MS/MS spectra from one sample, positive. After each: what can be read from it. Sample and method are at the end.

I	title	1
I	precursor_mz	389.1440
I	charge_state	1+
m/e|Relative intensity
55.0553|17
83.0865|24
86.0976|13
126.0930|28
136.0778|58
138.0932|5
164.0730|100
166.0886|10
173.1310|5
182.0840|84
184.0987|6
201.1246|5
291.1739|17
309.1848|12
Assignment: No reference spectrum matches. No confident formula. Precursor loses SO3 to 309.1848. By mass alone: 86.0976 C5H12N+, 83.0865 C6H11+, 55.0553 C4H7+. Retention time: 239 s.

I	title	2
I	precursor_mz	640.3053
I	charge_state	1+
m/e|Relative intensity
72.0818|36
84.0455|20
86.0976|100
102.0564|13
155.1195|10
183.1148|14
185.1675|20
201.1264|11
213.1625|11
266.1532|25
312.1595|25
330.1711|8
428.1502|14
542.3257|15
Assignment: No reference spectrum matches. No confident formula. Precursor loses H3PO4 to 542.3257. By mass alone: 86.0976 C5H12N+, 84.0455 C4H6NO+, 72.0818 C4H10N+. Retention time: 240 s.

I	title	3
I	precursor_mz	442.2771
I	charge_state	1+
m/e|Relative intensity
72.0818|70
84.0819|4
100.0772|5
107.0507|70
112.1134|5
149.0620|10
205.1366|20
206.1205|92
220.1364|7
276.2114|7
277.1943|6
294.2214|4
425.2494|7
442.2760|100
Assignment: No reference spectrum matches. Candidate ion formulas, none certain: C22H40N3O4S+ (91% of fragment height). By mass alone: 72.0818 C4H10N+. Retention time: 240 s.

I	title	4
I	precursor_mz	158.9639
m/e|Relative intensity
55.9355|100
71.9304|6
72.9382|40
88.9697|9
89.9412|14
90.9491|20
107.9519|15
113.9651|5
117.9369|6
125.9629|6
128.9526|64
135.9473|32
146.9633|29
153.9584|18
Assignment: Reads as inorganic or metal-containing ion. (p = 0.80). Retention time: 237 s.

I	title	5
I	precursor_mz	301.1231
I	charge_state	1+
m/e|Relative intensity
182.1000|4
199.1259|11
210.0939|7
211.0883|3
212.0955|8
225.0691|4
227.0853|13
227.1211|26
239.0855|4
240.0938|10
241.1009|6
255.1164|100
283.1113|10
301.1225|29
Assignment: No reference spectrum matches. Candidate ion formulas, none certain: C13H21N2O4S+ (88% of fragment height). If right, neutral C13H20N2O4S, [M+H]+. If C13H21N2O4S+: assigned ions: 283.1113 C13H19N2O3S+, 255.1164 C12H19N2O2S+, 241.1009 C11H17N2O2S+, 227.1211 C11H19N2OS+, 227.0853 C10H15N2O2S+, 225.0691 C10H13N2O2S+, 212.0955 C7H18NO4S+, 210.0939 C11H16NOS+, 199.1259 C10H19N2S+, 182.1000 C10H16NS+. Precursor loses CH2O2 to 255.1164, C2H2O3 to 227.1211. Retention time: 241 s.

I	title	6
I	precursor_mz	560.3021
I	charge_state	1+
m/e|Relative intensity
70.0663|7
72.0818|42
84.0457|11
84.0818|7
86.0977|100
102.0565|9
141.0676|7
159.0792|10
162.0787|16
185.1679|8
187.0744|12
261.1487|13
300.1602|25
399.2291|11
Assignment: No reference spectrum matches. No confident formula. By mass alone: 86.0977 C5H12N+, 84.0818 C5H10N+, 72.0818 C4H10N+, 70.0663 C4H8N+. Retention time: 237 s.

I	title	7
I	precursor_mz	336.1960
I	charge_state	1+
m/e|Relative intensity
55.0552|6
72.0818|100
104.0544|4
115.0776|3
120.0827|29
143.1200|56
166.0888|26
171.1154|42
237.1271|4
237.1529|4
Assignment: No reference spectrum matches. No confident formula. By mass alone: 72.0818 C4H10N+, 55.0552 C4H7+. Retention time: 238 s.

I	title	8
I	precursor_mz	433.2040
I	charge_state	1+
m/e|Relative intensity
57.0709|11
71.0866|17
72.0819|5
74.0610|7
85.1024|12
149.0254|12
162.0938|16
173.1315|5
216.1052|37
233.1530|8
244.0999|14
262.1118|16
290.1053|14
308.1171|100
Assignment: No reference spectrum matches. No confident formula. By mass alone: 85.1024 C6H13+, 74.0610 C3H8NO+, 72.0819 C4H10N+, 71.0866 C5H11+, 57.0709 C4H9+. Retention time: 240 s.

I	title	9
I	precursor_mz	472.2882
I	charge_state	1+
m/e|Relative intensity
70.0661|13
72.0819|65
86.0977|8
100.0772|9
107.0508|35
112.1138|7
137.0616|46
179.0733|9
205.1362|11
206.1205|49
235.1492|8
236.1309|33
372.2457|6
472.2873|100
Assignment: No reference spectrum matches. No confident formula. By mass alone: 72.0819 C4H10N+, 70.0661 C4H8N+. Retention time: 242 s.

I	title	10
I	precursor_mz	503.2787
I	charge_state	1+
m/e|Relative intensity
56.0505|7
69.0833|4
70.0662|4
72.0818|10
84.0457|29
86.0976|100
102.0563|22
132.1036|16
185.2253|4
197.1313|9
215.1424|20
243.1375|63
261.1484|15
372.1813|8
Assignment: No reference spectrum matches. No confident formula. By mass alone: 86.0976 C5H12N+, 72.0818 C4H10N+, 56.0505 C3H6N+. Retention time: 237 s.

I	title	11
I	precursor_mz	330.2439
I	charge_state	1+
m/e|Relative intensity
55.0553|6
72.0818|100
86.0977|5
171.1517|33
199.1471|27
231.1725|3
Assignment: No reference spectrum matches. No confident formula. By mass alone: 72.0818 C4H10N+, 55.0553 C4H7+. Retention time: 242 s.

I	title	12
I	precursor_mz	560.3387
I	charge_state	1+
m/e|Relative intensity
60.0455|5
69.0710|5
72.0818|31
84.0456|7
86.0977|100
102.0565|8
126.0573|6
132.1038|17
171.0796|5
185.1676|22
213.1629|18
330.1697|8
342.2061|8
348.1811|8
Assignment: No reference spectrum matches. Candidate ion formulas, none certain: C35H46NO5+ (73% of fragment height). By mass alone: 86.0977 C5H12N+, 72.0818 C4H10N+, 60.0455 C2H6NO+. Retention time: 239 s.

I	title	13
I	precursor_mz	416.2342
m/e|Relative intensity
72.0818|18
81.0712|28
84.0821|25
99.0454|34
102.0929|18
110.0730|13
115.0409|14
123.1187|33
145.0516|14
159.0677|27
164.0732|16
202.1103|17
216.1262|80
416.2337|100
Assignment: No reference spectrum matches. No confident formula. By mass alone: 72.0818 C4H10N+. Retention time: 236 s.

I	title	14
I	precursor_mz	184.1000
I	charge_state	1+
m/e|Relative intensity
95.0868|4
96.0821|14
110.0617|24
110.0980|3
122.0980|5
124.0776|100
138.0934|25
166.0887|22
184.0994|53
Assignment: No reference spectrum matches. No confident formula. Precursor loses H2O to 166.0887, CH2O2 to 138.0934, C2H4O2 to 124.0776. Retention time: 242 s.

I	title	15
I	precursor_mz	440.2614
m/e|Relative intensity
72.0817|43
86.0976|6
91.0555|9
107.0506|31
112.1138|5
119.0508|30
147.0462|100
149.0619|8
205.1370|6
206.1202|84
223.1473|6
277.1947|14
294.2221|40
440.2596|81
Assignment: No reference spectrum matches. No confident formula. By mass alone: 91.0555 C7H7+, 86.0976 C5H12N+, 72.0817 C4H10N+. Retention time: 240 s.

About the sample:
Organism or sample type: Mus musculus
MS platform: Q Exactive
Project: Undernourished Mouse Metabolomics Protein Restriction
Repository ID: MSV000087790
